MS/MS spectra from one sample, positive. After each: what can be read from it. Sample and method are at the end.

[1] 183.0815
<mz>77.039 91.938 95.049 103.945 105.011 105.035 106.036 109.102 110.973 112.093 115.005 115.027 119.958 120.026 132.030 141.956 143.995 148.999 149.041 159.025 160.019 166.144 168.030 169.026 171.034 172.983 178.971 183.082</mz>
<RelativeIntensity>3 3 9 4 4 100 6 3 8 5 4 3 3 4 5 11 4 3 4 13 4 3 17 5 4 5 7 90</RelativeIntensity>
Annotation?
Tentatively Benzophenone, O=C(c1ccccc1)c1ccccc1 (C13H10O, [M+H]+). Class: Benzene and substituted derivatives. Confidence 0.58. tR 243 s.
Annotated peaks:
  m/z 183.082 precursor
  m/z 105.035 C7H5O+ (C6H6 lost)
  m/z 95.049 C6H7O+ (C7H4 lost)
Ranked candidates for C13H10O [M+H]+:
  Benzophenone, O=C(c1ccccc1)c1ccccc1 (58%)
  something else (42%)

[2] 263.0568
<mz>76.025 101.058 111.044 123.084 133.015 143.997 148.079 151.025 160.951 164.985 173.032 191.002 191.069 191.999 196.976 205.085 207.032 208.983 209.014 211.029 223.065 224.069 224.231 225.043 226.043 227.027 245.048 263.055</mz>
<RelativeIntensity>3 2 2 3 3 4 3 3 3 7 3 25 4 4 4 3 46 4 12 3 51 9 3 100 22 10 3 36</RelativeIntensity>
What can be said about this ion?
Reads as siloxane background ion. Confidence 0.95. tR 246 s.

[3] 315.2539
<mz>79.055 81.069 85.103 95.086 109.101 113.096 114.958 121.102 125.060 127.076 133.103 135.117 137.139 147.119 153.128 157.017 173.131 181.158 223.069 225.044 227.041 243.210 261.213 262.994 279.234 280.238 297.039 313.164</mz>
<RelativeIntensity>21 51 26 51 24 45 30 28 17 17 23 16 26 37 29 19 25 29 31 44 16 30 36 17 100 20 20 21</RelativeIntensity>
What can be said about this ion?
Composition C18H35O4+; not identified further. tR 252 s.

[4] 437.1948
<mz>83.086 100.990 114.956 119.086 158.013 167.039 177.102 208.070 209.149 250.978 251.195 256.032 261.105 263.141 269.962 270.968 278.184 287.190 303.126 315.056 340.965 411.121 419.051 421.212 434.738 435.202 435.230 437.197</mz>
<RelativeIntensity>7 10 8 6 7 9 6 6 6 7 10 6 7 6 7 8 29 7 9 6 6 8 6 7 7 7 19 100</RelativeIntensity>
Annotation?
Composition C24H30NaO6+; not identified further. This ion alone may not settle the call. tR 252 s.

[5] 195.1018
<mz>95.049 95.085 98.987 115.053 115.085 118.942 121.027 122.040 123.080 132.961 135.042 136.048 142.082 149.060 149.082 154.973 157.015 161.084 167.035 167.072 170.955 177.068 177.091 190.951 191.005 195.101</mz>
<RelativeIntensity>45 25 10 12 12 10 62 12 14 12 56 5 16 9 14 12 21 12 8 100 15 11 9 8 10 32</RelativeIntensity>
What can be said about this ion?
C11H15O3+; most likely C11H14O3 as [M+H]+. No structure assigned. Some main peaks are unassigned, so the spectrum may be mixed. tR 253 s.

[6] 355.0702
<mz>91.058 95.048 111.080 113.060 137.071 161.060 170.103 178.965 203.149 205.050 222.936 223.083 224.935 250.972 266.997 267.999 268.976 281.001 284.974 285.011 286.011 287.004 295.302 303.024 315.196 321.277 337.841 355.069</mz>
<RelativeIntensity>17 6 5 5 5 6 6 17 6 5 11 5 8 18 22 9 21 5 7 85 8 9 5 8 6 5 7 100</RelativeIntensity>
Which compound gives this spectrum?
Reads as siloxane background ion. This scan alone may not settle the call. Confidence 0.93. tR 254 s.

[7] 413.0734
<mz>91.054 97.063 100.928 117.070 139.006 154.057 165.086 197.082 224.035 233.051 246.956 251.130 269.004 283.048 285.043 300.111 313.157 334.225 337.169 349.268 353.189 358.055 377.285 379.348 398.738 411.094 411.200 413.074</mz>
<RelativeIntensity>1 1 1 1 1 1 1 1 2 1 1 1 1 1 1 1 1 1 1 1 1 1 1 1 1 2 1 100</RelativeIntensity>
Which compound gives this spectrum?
Fragments with one fitting formula: 117.070 C9H9+, 91.054 C7H7+. Often a marker: 91.054 (benzyl or tropylium); isomers are possible. tR 255 s.

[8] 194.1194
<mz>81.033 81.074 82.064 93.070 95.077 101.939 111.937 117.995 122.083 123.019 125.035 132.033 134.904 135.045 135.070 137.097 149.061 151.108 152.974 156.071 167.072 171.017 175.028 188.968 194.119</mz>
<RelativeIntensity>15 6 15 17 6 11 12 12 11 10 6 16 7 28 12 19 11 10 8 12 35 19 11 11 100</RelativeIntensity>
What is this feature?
Best ion formula, uncertain: C11H16NO2+. This scan alone may not settle the call. tR 258 s.

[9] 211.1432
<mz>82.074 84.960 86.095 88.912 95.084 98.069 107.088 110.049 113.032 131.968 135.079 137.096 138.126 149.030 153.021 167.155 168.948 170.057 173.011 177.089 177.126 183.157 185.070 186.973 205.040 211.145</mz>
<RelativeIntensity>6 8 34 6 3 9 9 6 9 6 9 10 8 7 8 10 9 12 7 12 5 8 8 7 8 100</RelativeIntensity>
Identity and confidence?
Best ion formula, uncertain: C11H19N2O2+. This scan alone may not settle the call. tR 258 s.

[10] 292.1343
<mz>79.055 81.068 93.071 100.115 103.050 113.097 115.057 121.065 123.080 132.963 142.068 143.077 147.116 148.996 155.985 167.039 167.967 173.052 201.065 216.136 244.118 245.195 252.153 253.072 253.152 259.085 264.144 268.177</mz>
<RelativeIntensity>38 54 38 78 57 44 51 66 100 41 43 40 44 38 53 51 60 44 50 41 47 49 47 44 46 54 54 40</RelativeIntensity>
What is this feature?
Fragments with one fitting formula: 113.097 C7H13O+, 103.050 C3H7N2O2+, 93.071 C7H9+, 79.055 C6H7+. tR 259 s.

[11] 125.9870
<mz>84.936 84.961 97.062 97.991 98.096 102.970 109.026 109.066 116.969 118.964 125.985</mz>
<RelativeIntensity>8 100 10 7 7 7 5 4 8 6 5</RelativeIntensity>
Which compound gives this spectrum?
Reads as inorganic or metal-containing ion. Confidence 0.80. tR 260 s.

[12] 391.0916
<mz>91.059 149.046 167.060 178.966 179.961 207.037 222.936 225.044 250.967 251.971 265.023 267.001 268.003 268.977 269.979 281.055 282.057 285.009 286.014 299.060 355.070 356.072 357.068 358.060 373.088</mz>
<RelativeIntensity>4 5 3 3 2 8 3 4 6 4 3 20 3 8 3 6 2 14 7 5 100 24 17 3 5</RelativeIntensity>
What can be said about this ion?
Reads as siloxane background ion. Confidence 0.95. tR 261 s.

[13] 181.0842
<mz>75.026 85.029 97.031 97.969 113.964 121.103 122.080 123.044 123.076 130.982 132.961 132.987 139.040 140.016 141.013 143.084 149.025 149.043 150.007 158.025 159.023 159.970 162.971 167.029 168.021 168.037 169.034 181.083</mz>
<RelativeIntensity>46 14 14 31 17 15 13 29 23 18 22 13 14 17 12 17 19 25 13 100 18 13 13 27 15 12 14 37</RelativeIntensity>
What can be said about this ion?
Fragments with one fitting formula: 85.029 C4H5O2+. tR 265 s.

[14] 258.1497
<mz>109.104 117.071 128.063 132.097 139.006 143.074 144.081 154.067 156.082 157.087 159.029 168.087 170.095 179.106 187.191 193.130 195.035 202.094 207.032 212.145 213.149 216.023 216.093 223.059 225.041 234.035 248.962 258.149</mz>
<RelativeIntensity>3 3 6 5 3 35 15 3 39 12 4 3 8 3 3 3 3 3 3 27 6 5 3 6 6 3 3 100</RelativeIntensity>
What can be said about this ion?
C16H20NO2+; most likely C16H19NO2 as [M+H]+. No structure assigned. Confidence 0.90. tR 265 s.
Annotated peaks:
  m/z 258.149 precursor
  m/z 212.145 C15H18N+ (CH2O2 lost)
  m/z 156.082 C11H10N+
  m/z 144.081 C10H10N+
  m/z 143.074 C10H9N+•
  m/z 128.063 C10H8+•
  m/z 117.071 C9H9+
Ranked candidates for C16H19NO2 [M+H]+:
  4-methyl-2-(naphthalen-2-ylamino)pentanoic acid, CC(C)CC(Nc1ccc2ccccc2c1)C(=O)O (15%)
  something else (85%)

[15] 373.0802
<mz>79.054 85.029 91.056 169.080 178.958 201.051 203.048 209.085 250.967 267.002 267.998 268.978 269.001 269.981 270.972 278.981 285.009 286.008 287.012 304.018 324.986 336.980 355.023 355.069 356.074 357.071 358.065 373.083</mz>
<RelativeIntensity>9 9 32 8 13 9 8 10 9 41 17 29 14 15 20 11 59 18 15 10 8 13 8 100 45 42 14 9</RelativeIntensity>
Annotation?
Reads as siloxane background ion. Confidence 0.95. tR 266 s.

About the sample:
Source: Paraeggerthella hongkongensis
Mass spectrometer: maXis
Study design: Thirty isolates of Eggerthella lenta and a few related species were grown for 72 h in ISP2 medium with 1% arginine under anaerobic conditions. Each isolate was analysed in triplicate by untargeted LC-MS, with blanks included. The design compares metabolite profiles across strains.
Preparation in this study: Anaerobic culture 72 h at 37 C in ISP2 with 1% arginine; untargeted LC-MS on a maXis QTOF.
This injection: setting: anaerobic, 37 C; medium: ISP2 with 1% arginine; strain: RC22A; method: maXis; time: 72 h
Data set: UCSF E lenta cultures of 30 isolates
